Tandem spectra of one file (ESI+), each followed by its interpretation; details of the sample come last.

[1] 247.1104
strong (>30%): 116.071 [C5H10NO2+] 104.053 [C4H10NS+]
medium (5-30%): 247.111 [C10H19N2O3S+ precursor] 199.108 [C9H15N2O3+ (loss of CH4S)] 86.097 [C5H12N+]
weak (<5%): 132.102 [C6H14NO2+] 201.123 [C9H17N2O3+ (loss of CH2S)] 182.082 88.039 187.107
Annotation?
Likely Methionylproline, CSCCC(N)C(=O)N1CCCC1C(=O)O or a close isomer (C10H18N2O3S, [M+H]+). Likely class: Carboxylic acids and derivatives. It comes off at 0.8 min.
Chance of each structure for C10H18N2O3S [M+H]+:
- Methionylproline, CSCCC(N)C(=O)N1CCCC1C(=O)O, p=0.78
- not listed, p=0.22

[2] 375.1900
strong (>30%): 133.061 [C4H9N2O3+] 86.096 [C5H12N+] 244.092 [C9H14N3O5+] 88.039 [C3H6NO2+] 84.045 [C4H6NO+] 226.082 [C9H12N3O4+]
medium (5-30%): 227.067 [C9H11N2O5+] 132.101 [C6H14NO2+] 209.055 294.144 [C14H20N3O4+ (loss of CH7NO3)]
What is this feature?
Tentatively Asp-Gln-Ile, CCC(C)C(NC(=O)C(CCC(N)=O)NC(=O)C(N)CC(=O)O)C(=O)O or a related isomer (C15H26N4O7, [M+H]+). It comes off at 1.1 min.

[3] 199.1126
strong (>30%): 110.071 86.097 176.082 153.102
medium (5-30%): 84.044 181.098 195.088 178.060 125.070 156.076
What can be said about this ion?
No annotation. It comes off at 0.5 min.

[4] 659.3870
strong (>30%): 449.249 [C21H33N6O5+] 659.387 [C32H51N8O7+ precursor] 156.077 [C6H10N3O2+] 312.191 [C15H26N3O4+] 211.143 [C11H19N2O2+] 183.149 [C10H19N2O+]
medium (5-30%): 546.302 [C26H40N7O6+] 98.060 [C5H8NO+] 126.055 [C6H8NO2+] 195.113 [C10H15N2O2+]
What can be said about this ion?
C32H51N8O7+; most likely C32H50N8O7 as [M+H]+. No structure assigned. It comes off at 0.6 min.
Chance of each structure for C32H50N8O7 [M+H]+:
- CC(C)CC(N)C(=O)N1CCCC1C(=O)N1CCCC1C(=O)N1CCCC1C(=O)NC(C(=O)NC(Cc1cnc[nH]1)C(=O)O)C(C)C (in silico), p=0.08
- CCC(C)C(N)C(=O)N1CCCC1C(=O)N1CCCC1C(=O)N1CCCC1C(=O)NC(C(=O)NC(Cc1cnc[nH]1)C(=O)O)C(C)C (in silico), p=0.04
- not listed, p=0.88

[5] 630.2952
strong (>30%): 630.298 [C26H41N9NaO8+ precursor] 493.238 [C20H34N6NaO7+]
medium (5-30%): 350.181 396.187 297.116
weak (<5%): 251.111 493.307 458.201 425.781 517.510
Best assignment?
C26H41N9NaO8+; most likely C26H41N9O8 as [M+Na]+. No structure assigned. Likely class: Polypeptides. This ion alone may not settle the call. It comes off at 0.7 min.

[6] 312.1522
strong (>30%): 312.152 [C12H23N3NaO5+ precursor] 215.139 [C10H19N2O3+ (loss of C2H4NNaO2)]
medium (5-30%): 213.123 [C10H17N2O3+ (loss of C2H6NNaO2)] 282.142 [C11H21N3NaO4+ (loss of CH2O)] 180.088 225.120 [C9H18N2NaO3+ (loss of C3H5NO2)] 169.133 [C9H17N2O+] 197.128 [C10H17N2O2+] 199.069 [C6H12N2NaO4+]
weak (<5%): 126.055 [C6H8NO2+]
Identity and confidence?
Best ion formula, uncertain: C12H23N3NaO5+. This ion alone may not settle the call. It comes off at 1.0 min.

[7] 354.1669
strong (>30%): 145.097 [C6H13N2O2+] 173.092 [C7H13N2O3+] 182.081 [C9H12NO3+] 136.076 [C8H10NO+]
medium (5-30%): 165.055 [C9H9O3+] 100.076 [C5H10NO+] 101.071 [C4H9N2O+] 221.129 [C12H17N2O2+] 127.087 [C6H11N2O+] 253.118 [C12H17N2O4+]
What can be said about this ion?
Tentatively Ala-Thr-Tyr, CC(N)C(=O)NC(C(=O)NC(Cc1ccc(O)cc1)C(=O)O)C(C)O or a related isomer (C16H23N3O6, [M+H]+). Likely class: Polypeptides. It comes off at 0.8 min.
Chance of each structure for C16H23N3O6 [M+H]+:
- Thr-Ala-Tyr, CC(NC(=O)C(N)C(C)O)C(=O)NC(Cc1ccc(O)cc1)C(=O)O, p=0.07
- Ala-Thr-Tyr, CC(N)C(=O)NC(C(=O)NC(Cc1ccc(O)cc1)C(=O)O)C(C)O, p=0.04
- not listed, p=0.89

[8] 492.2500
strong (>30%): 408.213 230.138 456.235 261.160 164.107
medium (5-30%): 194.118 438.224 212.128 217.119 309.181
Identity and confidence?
Not annotated. It comes off at 1.6 min.

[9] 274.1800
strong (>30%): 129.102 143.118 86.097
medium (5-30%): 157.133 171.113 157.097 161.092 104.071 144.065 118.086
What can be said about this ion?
Small ions: 118.086 C5H12NO2+, 104.071 C4H10NO2+, 86.097 C5H12N+. Often a marker: 86.097 (leucine or isoleucine immonium); isomers are possible. It comes off at 1.1 min.

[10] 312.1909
strong (>30%): 215.139 [C10H19N2O3+ (loss of C5H7NO)] 312.191 [C15H26N3O4+ precursor] 213.123 [C10H17N2O3+ (loss of C5H9NO)]
medium (5-30%): 282.142 180.088 197.129 [C10H17N2O2+] 225.122 169.133 [C9H17N2O+] 126.055 [C6H8NO2+] 98.060 [C5H8NO+]
What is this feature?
Likely Pro-Pro-Val, CC(C)C(NC(=O)C1CCCN1C(=O)C1CCCN1)C(=O)O or a close isomer (C15H25N3O4, [M+H]+). Likely class: Polypeptides. It comes off at 0.9 min.
Chance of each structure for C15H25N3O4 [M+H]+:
- Pro-Pro-Val, CC(C)C(NC(=O)C1CCCN1C(=O)C1CCCN1)C(=O)O, p=0.71
- not listed, p=0.29

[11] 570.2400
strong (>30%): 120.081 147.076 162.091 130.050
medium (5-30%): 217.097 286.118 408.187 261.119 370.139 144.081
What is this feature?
Mass differences fit C6H10O5 to 408.187. Small ions: 147.076 C5H11N2O3+, 144.081 C10H10N+, 130.050 C5H8NO3+, 120.081 C8H10N+. Often a marker: 120.081 (phenylalanine immonium); isomers are possible. It comes off at 1.5 min.

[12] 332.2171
strong (>30%): 173.128 [C8H17N2O2+] 86.096 [C5H12N+]
medium (5-30%): 201.123 [C9H17N2O3+] 219.134 [C9H19N2O4+] 132.102 [C6H14NO2+] 87.055 [C3H7N2O+]
weak (<5%): 128.107 155.118
Identity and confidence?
Tentatively Ser-Ile-Leu, CCC(C)C(NC(=O)C(N)CO)C(=O)NC(CC(C)C)C(=O)O or a related isomer (C15H29N3O5, [M+H]+). Likely class: Carboxylic acids and derivatives. It comes off at 2.3 min.
Chance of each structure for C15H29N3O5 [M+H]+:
- Ser-Ile-Ile, CCC(C)C(NC(=O)C(NC(=O)C(N)CO)C(C)CC)C(=O)O, p=0.16
- Ser-Ile-Leu, CCC(C)C(NC(=O)C(N)CO)C(=O)NC(CC(C)C)C(=O)O, p=0.10
- Ser-Leu-Leu, CC(C)CC(NC(=O)C(CC(C)C)NC(=O)C(N)CO)C(=O)O, p=0.04
- Ser-Leu-Ile, CCC(C)C(NC(=O)C(CC(C)C)NC(=O)C(N)CO)C(=O)O, p=0.04
- not listed, p=0.66

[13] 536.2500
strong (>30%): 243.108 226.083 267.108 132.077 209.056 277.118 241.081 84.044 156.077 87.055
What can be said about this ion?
Small ions: 156.077 C6H10N3O2+, 87.055 C3H7N2O+, 84.044 C4H6NO+. Often a marker: 84.044 (glutamate or glutamine fragment); isomers are possible. It comes off at 1.6 min.

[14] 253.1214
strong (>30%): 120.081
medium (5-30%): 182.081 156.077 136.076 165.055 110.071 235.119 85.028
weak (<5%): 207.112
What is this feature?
Small ions: 120.081 C8H10N+, 85.028 C4H5O2+. Often a marker: 120.081 (phenylalanine immonium); isomers are possible. It comes off at 0.5 min.

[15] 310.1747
strong (>30%): 213.123 [C10H17N2O3+ (loss of C5H7NO)] 310.175 [C15H24N3O4+ precursor]
medium (5-30%): 126.055 [C6H8NO2+] 116.070 [C5H10NO2+] 98.060 [C5H8NO+] 195.113 [C10H15N2O2+] 120.081 [C8H10N+]
weak (<5%): 177.102 [C10H13N2O+] 167.118 136.076
What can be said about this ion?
Likely Pro-Pro-Pro, O=C(O)C1CCCN1C(=O)C1CCCN1C(=O)C1CCCN1 or a close isomer (C15H23N3O4, [M+H]+). Likely class: Polypeptides. It comes off at 0.8 min.
Chance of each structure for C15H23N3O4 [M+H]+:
- Pro-Pro-Pro, O=C(O)C1CCCN1C(=O)C1CCCN1C(=O)C1CCCN1, p=0.77
- not listed, p=0.23

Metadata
Species: Zea mays
Acquired on: Q-Exactive
Study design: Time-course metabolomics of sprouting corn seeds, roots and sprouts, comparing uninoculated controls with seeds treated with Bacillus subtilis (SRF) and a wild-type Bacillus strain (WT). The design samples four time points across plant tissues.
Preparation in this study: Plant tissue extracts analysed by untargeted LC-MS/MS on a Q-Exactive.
Treatment: uninoculated control
Time: time point T1
Material: seed
Dataset: Corn Time Laps II
